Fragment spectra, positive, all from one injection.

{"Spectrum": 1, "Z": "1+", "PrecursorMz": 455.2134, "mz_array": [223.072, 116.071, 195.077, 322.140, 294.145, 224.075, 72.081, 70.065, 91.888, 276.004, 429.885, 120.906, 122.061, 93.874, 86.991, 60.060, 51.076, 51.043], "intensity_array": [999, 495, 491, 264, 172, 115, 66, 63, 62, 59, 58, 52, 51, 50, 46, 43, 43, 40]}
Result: Small ions: 122.061 C7H8NO+, 116.071 C5H10NO2+, 72.081 C4H10N+, 70.065 C4H8N+. Formula: undetermined. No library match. tR 1.7 min.

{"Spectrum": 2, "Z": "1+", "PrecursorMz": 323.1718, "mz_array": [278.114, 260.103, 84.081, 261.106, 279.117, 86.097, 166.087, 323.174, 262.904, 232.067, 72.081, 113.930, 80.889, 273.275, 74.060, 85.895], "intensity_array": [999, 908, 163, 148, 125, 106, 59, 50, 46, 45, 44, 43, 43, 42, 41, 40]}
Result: Mass differences fit C2H7N to 278.114. Small ions: 86.097 C5H12N+, 84.081 C5H10N+. Commonly read as 84.081 (lysine or pipecolate immonium), though other structures fit. Ranked ion formulas (unconfirmed): C15H23N4O4+ 0.41. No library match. tR 1.8 min.

{"Spectrum": 3, "Z": "1+", "PrecursorMz": 293.1496, "mz_array": [293.150, 136.076, 278.114, 260.103, 120.081, 70.065, 114.055, 116.071, 166.087, 188.071, 167.082, 96.044, 86.097, 205.098, 152.107, 84.045, 189.074, 81.034, 72.081, 84.081, 132.081, 248.092, 83.049, 141.066, 60.045, 284.138, 197.129, 130.087, 73.098, 170.060, 144.096, 116.020, 55.055, 110.974, 71.992, 67.054], "intensity_array": [999, 763, 712, 564, 420, 398, 396, 303, 296, 285, 238, 235, 193, 147, 120, 119, 111, 98, 96, 92, 82, 81, 75, 73, 66, 61, 58, 55, 52, 52, 50, 48, 48, 45, 41, 38], "ann": ["precursor", "C8H10NO+ (loss of C7H11NO3)", "", "", "C8H10N+ (loss of C7H11NO4)", "C4H8N+", "C5H8NO2+ (loss of C10H13NO2)", "C5H10NO2+ (loss of C10H11NO2)", "C9H12NO2+ (loss of C6H9NO2)", "C11H10NO2+ (loss of C4H11NO2)", "C8H11N2O2+ (loss of C7H10O2)", "C5H6NO+ (loss of C10H15NO3)", "C5H12N+", "C11H13N2O2+ (loss of C4H8O2)", "C9H14NO+ (loss of C6H7NO3)", "C4H6NO+", "", "C5H5O+", "C4H10N+", "C5H10N+", "C9H10N+ (loss of C6H11NO4)", "C13H14NO4+ (loss of C2H7N)", "C5H7O+", "C6H9N2O2+ (loss of C9H12O2)", "C2H6NO+", "", "C10H17N2O2+ (loss of C5H4O2)", "C6H12NO2+ (loss of C9H9NO2)", "", "", "", "", "C4H7+", "", "", "C5H7+"]}
Result: Best ion formula, uncertain: C15H21N2O4+. A better scan would help confirm this. Estimated probability 0.76. tR 1.8 min.

{"Spectrum": 4, "Z": "1+", "PrecursorMz": 256.1162, "mz_array": [256.116, 70.065, 98.097, 176.934, 86.097, 129.103, 91.890, 210.946, 238.106, 176.069, 97.989, 50.042], "intensity_array": [999, 183, 117, 91, 81, 63, 59, 53, 52, 47, 41, 37], "ann": ["precursor", "C4H8N+ (loss of C6H11NaO5)", "C6H12N+ (loss of C4H7NaO5)", "", "C5H12N+ (loss of C5H7NaO5)", "", "", "", "C10H17NNaO4+ (loss of H2O)", "", "", ""]}
Result: Tentatively Methyl pantothenate, COC(=O)CCNC(=O)C(O)C(C)(C)CO (C10H19NO5, [M+Na]+). Likely class: Carboxylic acids and derivatives. Another ion of the same compound would help confirm this. Estimated probability 0.59. tR 1.8 min.

{"Spectrum": 5, "Z": "1+", "PrecursorMz": 300.0956, "mz_array": [300.096, 86.097, 70.065, 116.071, 197.129, 114.066, 72.081, 142.087, 89.060, 84.081, 141.103, 117.869, 72.050, 63.985, 70.982], "intensity_array": [999, 156, 90, 79, 73, 62, 46, 33, 30, 29, 28, 24, 23, 19, 18], "ann": ["precursor", "C5H12N+", "C4H8N+", "C5H10NO2+ (loss of C8H5N2NaO2)", "", "C4H8N3O+ (loss of C9H7NaO3)", "C4H10N+", "C7H12NO2+ (loss of C6H3N2NaO2)", "C4H9O2+", "C5H10N+", "C7H13N2O+ (loss of C6H2NNaO3)", "", "", "", ""]}
Result: C13H15N3NaO4+; most likely C13H15N3O4 as [M+Na]+. No structure assigned. Another ion of the same compound would help confirm this. Estimated probability 0.81. tR 1.8 min.

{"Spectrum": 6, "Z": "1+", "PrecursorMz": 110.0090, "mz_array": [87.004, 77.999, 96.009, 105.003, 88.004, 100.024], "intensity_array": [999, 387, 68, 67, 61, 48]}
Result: Likely magnesium adduct ion: MgC3H4NO2+. Estimated probability 0.76. tR 1.8 min.

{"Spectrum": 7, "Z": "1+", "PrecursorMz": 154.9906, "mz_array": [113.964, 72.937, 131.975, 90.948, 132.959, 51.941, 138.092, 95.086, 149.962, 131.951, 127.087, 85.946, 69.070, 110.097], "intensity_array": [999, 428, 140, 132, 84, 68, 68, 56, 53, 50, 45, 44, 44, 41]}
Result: Reads as inorganic or metal-containing ion. Estimated probability 0.80. tR 1.8 min.

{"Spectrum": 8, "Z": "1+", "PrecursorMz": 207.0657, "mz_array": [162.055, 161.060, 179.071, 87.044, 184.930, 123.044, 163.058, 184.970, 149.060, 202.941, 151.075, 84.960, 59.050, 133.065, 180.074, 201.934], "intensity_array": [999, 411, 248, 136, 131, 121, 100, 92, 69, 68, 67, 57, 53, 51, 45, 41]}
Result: Ion formula C11H11O4+; adduct and structure open. A better scan would help confirm this. Some main peaks are unassigned, so the spectrum may be mixed. tR 1.8 min.

{"Spectrum": 9, "Z": "1+", "PrecursorMz": 261.0871, "mz_array": [188.071, 170.060, 145.076, 189.075, 86.097, 186.023, 166.086, 226.107, 141.103, 74.024, 164.930, 171.064, 87.055, 72.081], "intensity_array": [999, 496, 252, 107, 102, 99, 89, 81, 77, 71, 68, 66, 43, 43], "ann": ["C11H10NO2+ (loss of C2H3NO2)", "C11H8NO+ (loss of C2H5NO3)", "C9H9N2+ (loss of C4H4O4)", "", "", "", "", "", "", "C2H4NO2+ (loss of C11H9NO2)", "", "", "C3H7N2O+ (loss of C10H6O3)", ""]}
Result: Tentatively O=C(O)C1Cc2c([nH]c3ccccc23)C(C(=O)O)N1 (C13H12N2O4, [M+H]+). Estimated probability 0.69. tR 1.9 min.
Ranked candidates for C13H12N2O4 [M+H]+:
- O=C(O)C1Cc2c([nH]c3ccccc23)C(C(=O)O)N1, p=0.69
- something else, p=0.31

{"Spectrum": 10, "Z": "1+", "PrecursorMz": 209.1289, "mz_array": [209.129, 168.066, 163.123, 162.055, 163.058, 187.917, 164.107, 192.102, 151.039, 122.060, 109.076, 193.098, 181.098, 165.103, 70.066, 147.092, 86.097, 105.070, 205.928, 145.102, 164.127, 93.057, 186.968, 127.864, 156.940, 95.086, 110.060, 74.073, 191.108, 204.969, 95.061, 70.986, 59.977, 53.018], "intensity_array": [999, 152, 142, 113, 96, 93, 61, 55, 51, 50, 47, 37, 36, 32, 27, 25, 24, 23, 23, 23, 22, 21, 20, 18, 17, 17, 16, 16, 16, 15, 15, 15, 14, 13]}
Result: Best ion formula, uncertain: C11H17N2O2+. tR 1.9 min.

{"Spectrum": 11, "Z": "1+", "PrecursorMz": 202.1809, "mz_array": [62.061, 202.181, 86.097, 132.970, 123.117, 116.975, 160.965, 143.118, 179.991, 146.118, 130.967, 102.091, 57.070, 81.070, 128.951, 150.980, 124.076, 178.975, 126.128, 126.055, 60.045, 85.065, 133.975, 113.964, 107.120, 193.894, 121.102, 114.091, 79.055, 62.908], "intensity_array": [999, 515, 488, 434, 269, 225, 201, 197, 160, 143, 135, 131, 116, 110, 110, 103, 101, 80, 77, 69, 67, 60, 58, 56, 56, 55, 54, 51, 46, 43], "ann": ["C2H8NO+ (loss of C9H16O)", "precursor", "C5H12N+ (loss of C6H12O2)", "", "C9H15+ (loss of C2H9NO2)", "", "", "", "", "C7H16NO2+ (loss of C4H8)", "", "C5H12NO+ (loss of C6H12O)", "C4H9+ (loss of C7H15NO2)", "C6H9+ (loss of C5H15NO2)", "", "", "", "", "C8H16N+ (loss of C3H8O2)", "", "C2H6NO+ (loss of C9H18O)", "C5H9O+ (loss of C6H15NO)", "", "", "", "", "C9H13+ (loss of C2H11NO2)", "C6H12NO+ (loss of C5H12O)", "C6H7+ (loss of C5H17NO2)", ""]}
Result: C11H24NO2+; most likely C11H23NO2 as [M+H]+. No structure assigned. Estimated probability 0.76. tR 1.9 min.
Ranked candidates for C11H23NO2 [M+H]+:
- 4-Hydroxy-1-(2-hydroxyethyl)-2,2,6,6-tetramethylpiperidine, CC1(C)CC(O)CC(C)(C)N1CCO, p=0.10
- N-(2-hydroxyethyl)nonanamide, CCCCCCCCC(=O)NCCO, p=0.06
- something else, p=0.84

{"Spectrum": 12, "Z": "1+", "PrecursorMz": 185.1290, "mz_array": [126.092, 185.129, 83.086, 55.055, 127.095, 168.102, 114.957, 117.980], "intensity_array": [999, 293, 245, 142, 83, 63, 45, 42], "ann": ["C7H12NO+ (loss of C2H5NO)", "precursor", "C6H11+ (loss of C3H6N2O2)", "C4H7+ (loss of C5H10N2O2)", "", "C9H14NO2+ (loss of NH3)", "", ""]}
Result: C9H17N2O2+; most likely C9H16N2O2 as [M+H]+. No structure assigned. Estimated probability 0.77. tR 1.9 min.

{"Spectrum": 13, "Z": "1+", "PrecursorMz": 327.0220, "mz_array": [261.008, 233.013, 309.011, 116.071, 86.097, 264.873, 185.165, 262.012, 84.081, 70.065, 213.160, 127.039, 72.081, 310.014, 190.007, 165.055, 246.075, 162.012, 180.113, 110.071, 114.066, 198.124, 208.883, 99.045, 183.066], "intensity_array": [999, 728, 541, 336, 285, 195, 151, 149, 123, 114, 109, 109, 107, 86, 79, 75, 74, 73, 73, 63, 60, 48, 47, 43, 40], "ann": ["", "C9H5N4O2S+ (loss of C2H6O2S)", "C11H9N4O3S2+ (loss of H2O)", "", "", "", "", "", "", "", "", "C6H7O3+ (loss of C5H4N4OS2)", "", "", "", "C9H9O3+ (loss of C2H2N4OS2)", "", "C7H4N3S+ (loss of C4H7NO4S)", "", "C5H8N3+", "", "", "", "C5H7O2+", ""]}
Result: [M+H]+ of C11H10N4O4S2, probably Hirudonucleodisulfide b, CSc1c(C(O)CO)sc2nc3[nH]c(=O)[nH]c(=O)c3nc12. Likely class: Pteridines and derivatives. Estimated probability 0.72. tR 1.9 min.
Ranked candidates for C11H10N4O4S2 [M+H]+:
- Hirudonucleodisulfide b, CSc1c(C(O)CO)sc2nc3[nH]c(=O)[nH]c(=O)c3nc12, p=0.72
- something else, p=0.28

{"Spectrum": 14, "Z": "1+", "PrecursorMz": 263.1426, "mz_array": [104.053, 56.050, 122.072, 144.048, 61.011, 263.142, 215.139, 86.097, 132.102, 105.056, 74.060], "intensity_array": [999, 478, 416, 110, 100, 98, 92, 70, 60, 59, 52], "ann": ["C4H10NS+ (loss of C7H13NO3)", "C3H6N+", "", "C6H10NOS+ (loss of C5H13NO2)", "C2H5S+", "precursor", "C10H19N2O3+ (loss of CH4S)", "C5H12N+ (loss of C6H11NO3S)", "C6H14NO2+ (loss of C5H9NOS)", "", "C3H8NO+ (loss of C8H15NO2S)"]}
Result: C11H23N2O3S+; most likely C11H22N2O3S as [M+H]+. No structure assigned. Likely class: Carboxylic acids and derivatives. Estimated probability 0.99. tR 1.9 min.
Ranked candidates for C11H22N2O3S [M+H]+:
- Met-Leu, CSCCC(N)C(=O)NC(CC(C)C)C(=O)O, p=0.21
- methionylisoleucine, CCC(C)C(NC(=O)C(N)CCSC)C(=O)O, p=0.16
- something else, p=0.63

{"Spectrum": 15, "Z": "1+", "PrecursorMz": 253.1184, "mz_array": [162.055, 208.061, 235.145, 190.051, 207.946, 208.097, 163.058, 184.930, 209.065, 86.096, 207.151, 129.103, 84.081, 236.103, 202.941, 107.085, 213.924, 116.071, 219.138, 236.128, 90.977, 173.027, 177.128, 152.082, 241.083, 178.219, 169.015, 211.943, 229.953], "intensity_array": [999, 465, 281, 246, 106, 106, 105, 99, 82, 80, 77, 71, 69, 69, 67, 65, 60, 58, 57, 55, 55, 49, 49, 48, 47, 46, 46, 46, 44], "ann": ["C9H8NO2+ (loss of C3H9NO2)", "C10H10NO4+ (loss of C2H7N)", "", "C10H8NO3+ (loss of C2H9NO)", "", "C11H14NO3+ (loss of CH3NO)", "", "", "", "C5H12N+ (loss of C7H5NO4)", "", "C6H13N2O+ (loss of C6H4O3)", "C5H10N+ (loss of C7H7NO4)", "", "", "C8H11+ (loss of C4H6N2O4)", "", "C5H10NO2+ (loss of C7H7NO2)", "", "", "", "", "", "", "", "", "", "", ""]}
Result: Best ion formula, uncertain: C12H17N2O4+. Estimated probability 0.87. tR 1.9 min.

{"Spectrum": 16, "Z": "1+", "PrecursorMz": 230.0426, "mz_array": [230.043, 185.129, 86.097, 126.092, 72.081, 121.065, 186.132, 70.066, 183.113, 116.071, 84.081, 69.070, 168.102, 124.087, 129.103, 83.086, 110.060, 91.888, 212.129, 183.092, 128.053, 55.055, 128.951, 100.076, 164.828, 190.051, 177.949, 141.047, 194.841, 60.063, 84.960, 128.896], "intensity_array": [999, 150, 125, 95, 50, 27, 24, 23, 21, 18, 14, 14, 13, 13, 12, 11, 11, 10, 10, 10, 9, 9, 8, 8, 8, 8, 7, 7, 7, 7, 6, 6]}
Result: Best ion formula, uncertain: C10H9NNaO4+. Another ion of the same compound would help confirm this. tR 1.9 min.

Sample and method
Organism or sample type: Homo sapiens
Acquired on: Q Exactive
Study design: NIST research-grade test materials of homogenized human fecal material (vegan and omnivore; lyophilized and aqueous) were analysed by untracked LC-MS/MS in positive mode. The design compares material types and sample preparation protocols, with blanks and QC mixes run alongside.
This injection: extract: methanol-water (1:1); treatment: omnivore diet; material: feces; material form: aqueous; method: Q Exactive, C18 reverse phase, positive mode
Data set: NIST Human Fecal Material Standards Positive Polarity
Keywords: Fecal, Stool, Omnivore Fecal Material, Vegan Fecal Material
